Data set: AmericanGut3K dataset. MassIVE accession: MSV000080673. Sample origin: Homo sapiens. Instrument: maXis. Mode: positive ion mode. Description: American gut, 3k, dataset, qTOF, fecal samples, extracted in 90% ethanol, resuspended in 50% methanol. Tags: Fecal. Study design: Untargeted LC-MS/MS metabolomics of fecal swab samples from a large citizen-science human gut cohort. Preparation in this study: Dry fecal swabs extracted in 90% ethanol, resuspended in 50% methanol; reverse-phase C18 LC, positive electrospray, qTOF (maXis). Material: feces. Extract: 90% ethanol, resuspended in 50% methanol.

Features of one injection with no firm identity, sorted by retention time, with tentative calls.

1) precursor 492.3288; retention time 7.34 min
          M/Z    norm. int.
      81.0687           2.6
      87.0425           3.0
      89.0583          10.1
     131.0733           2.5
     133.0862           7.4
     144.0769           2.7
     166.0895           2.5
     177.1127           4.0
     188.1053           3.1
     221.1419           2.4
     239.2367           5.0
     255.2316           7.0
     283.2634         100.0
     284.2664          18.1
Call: Ion formula probably C28H46NO6+. A better scan would help confirm this. Estimated probability 0.71.

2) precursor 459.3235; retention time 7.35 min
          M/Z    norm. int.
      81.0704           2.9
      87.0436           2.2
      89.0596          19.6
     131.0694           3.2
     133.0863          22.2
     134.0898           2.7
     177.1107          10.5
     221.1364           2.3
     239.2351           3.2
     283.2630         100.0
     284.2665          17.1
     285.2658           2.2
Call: Ion formula probably C27H43N2O4+. A better scan would help confirm this. Estimated probability 0.63.

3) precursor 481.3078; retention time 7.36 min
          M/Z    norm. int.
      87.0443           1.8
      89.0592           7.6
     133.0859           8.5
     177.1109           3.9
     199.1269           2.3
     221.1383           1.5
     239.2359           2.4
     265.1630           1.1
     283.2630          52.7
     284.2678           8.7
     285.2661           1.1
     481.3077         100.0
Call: Ion formula probably C29H46KO3+. This ion alone may not settle the call. Estimated probability 0.60.

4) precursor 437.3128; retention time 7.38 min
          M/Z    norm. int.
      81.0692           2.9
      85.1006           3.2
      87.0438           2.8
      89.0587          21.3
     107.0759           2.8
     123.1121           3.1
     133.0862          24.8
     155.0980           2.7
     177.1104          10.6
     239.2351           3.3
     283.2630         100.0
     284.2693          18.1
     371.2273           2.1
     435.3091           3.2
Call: Small ions: 89.0587 C4H9O2+.

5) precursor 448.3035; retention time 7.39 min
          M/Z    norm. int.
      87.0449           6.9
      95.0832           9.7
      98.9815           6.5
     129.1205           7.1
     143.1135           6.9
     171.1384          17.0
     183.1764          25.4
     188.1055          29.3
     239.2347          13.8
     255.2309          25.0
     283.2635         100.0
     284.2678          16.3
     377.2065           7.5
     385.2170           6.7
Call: Ion formula probably C26H42NO5+. A better scan would help confirm this. Estimated probability 0.86.

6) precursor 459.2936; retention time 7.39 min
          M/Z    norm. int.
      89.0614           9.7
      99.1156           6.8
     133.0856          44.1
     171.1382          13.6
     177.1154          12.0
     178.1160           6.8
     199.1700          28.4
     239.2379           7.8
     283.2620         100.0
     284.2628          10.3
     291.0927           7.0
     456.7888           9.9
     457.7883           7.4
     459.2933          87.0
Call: Neutral losses: C6H8O6 to 283.2620. Ion formula probably C24H43O8+. A better scan would help confirm this. Estimated probability 0.78.

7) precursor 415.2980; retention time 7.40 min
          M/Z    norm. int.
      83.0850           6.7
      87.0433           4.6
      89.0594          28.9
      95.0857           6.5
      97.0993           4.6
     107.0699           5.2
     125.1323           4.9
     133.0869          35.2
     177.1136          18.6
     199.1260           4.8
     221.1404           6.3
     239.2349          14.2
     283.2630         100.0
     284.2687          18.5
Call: Small ions: 95.0857 C7H11+, 89.0594 C4H9O2+, 83.0850 C6H11+.

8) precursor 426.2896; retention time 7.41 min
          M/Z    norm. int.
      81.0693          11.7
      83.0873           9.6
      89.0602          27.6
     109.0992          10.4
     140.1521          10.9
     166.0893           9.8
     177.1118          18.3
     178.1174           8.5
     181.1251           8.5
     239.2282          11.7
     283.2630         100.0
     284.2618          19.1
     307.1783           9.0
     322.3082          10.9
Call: Small ions: 89.0602 C4H9O2+, 81.0693 C6H9+.

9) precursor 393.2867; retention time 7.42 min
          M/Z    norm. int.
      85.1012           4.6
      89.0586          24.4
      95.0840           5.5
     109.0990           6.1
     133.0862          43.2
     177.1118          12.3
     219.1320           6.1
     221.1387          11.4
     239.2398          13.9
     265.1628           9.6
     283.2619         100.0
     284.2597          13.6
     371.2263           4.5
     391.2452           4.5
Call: Small ions: 89.0586 C4H9O2+. Tentative formulas, best first: C20H41O7+, score 0.18.

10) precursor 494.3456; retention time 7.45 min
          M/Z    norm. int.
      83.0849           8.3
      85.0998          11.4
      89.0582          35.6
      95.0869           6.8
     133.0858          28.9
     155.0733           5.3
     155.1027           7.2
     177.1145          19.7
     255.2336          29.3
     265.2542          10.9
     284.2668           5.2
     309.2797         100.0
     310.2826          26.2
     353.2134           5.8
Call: Ion formula probably C28H48NO6+. A better scan would help confirm this. Estimated probability 0.78.

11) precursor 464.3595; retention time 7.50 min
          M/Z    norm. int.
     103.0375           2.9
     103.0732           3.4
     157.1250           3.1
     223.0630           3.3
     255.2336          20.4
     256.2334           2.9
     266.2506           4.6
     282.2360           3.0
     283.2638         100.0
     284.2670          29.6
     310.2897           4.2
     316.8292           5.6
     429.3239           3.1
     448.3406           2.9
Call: Ion formula probably C24H50NO7+. A better scan would help confirm this. Estimated probability 0.69.

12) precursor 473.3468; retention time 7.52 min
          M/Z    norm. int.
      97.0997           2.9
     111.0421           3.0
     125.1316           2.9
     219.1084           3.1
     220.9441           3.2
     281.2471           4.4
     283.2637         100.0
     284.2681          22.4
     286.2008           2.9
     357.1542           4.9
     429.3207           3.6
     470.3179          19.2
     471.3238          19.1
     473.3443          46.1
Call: Ion formula probably C26H49O7+. A better scan would help confirm this. Estimated probability 0.77.
Possible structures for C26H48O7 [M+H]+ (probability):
6-[2-(2-hexadecanoyloxyethoxy)ethoxy]-6-oxohexanoic acid, CCCCCCCCCCCCCCCC(=O)OCCOCCOC(=O)CCCCC(=O)O (in silico) (6%)
bkos#36, CC1OC(OCCCCCCCCCCCCCCCCCC(=O)CC(=O)O)C(O)CC1O (4%)
not listed (90%)

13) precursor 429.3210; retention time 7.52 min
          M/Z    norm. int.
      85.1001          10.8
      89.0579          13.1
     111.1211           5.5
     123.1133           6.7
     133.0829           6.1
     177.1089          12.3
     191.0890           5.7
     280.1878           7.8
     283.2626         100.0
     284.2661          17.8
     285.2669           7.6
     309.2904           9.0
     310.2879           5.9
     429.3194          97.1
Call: Neutral losses: C6H10O4 to 283.2626. Ion formula probably C24H45O6+. Estimated probability 0.57.

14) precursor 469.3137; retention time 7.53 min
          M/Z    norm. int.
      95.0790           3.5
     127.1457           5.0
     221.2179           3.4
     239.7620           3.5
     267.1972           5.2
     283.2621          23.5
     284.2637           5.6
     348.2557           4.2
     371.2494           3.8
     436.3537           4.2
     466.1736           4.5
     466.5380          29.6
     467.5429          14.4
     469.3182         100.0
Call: Ion formula probably C26H45O7+. A better scan would help confirm this.

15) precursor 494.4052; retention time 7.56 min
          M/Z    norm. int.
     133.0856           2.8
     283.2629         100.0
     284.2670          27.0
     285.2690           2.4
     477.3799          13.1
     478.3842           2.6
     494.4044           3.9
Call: Neutral losses: NH3 to 477.3799. Composition C26H56NO7+; not identified further. Much of the strong signal is not assigned to this ion.
